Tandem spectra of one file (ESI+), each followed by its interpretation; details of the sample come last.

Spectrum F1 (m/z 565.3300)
(57.0703,19%) C4H9+
(67.0546,17%) C5H7+
(71.0859,18%) C5H11+
(81.0701,27%) C6H9+
(83.0857,19%) C6H11+
(89.0598,32%) C4H9O2+
(93.0700,18%) C7H9+
(95.0856,28%) C7H11+
(97.1012,19%) C7H13+
(107.0856,22%) C8H11+
(109.1011,22%) C8H13+
(119.0854,15%) C9H11+
(121.1014,17%)
(125.0962,31%) C8H13O+
(133.0861,17%) C6H13O3+
(227.1274,27%) C12H19O4+
(245.1383,15%) C12H21O5+
(565.3322,100%) C29H50NaO9+ (precursor)
Annotation: Best ion formula, uncertain: C29H50NaO9+. This ion alone may not settle the call. Elutes at 4.1 min.

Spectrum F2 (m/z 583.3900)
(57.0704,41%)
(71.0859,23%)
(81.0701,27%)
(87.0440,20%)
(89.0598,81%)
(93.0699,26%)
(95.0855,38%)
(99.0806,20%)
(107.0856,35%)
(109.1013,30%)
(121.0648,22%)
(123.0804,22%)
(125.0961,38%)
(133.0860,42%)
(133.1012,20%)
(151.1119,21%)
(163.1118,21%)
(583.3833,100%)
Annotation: Small ions: 133.1012 C10H13+, 109.1013 C8H13+, 107.0856 C8H11+, 95.0855 C7H11+, 93.0699 C7H9+, 89.0598 C4H9O2+, 87.0440 C4H7O2+, 81.0701 C6H9+, 71.0859 C5H11+, 57.0704 C4H9+. Elutes at 4.1 min.

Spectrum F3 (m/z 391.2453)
(57.0704,3%) C4H9+
(67.0546,2%) C5H7+
(69.0702,2%) C5H9+
(71.0859,5%) C5H11+
(81.0701,4%) C6H9+
(83.0857,2%) C6H11+
(95.0855,4%) C7H11+
(97.1011,2%) C7H13+
(99.0804,2%) C6H11O+
(107.0855,2%) C8H11+
(109.1012,4%) C8H13+
(119.0856,2%) C9H11+
(121.1014,2%)
(125.0962,2%) C8H13O+
(149.0234,16%) C8H5O3+
(167.0341,2%) C8H7O4+
(249.1458,2%) C13H22NaO3+ loss of C8H14O2
(391.2457,100%) C21H36NaO5+ (precursor)
Annotation: Ion C21H36NaO5+, likely [M+Na]+ of C21H36O5; structure open. A better scan would help confirm this. Elutes at 4.1 min.

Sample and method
Source: Homo sapiens
Acquired on: Q Exactive
Time: day 5
Material: arm skin swab
Method: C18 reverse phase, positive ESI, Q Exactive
Extract: ethanol-water (9:1)
Repository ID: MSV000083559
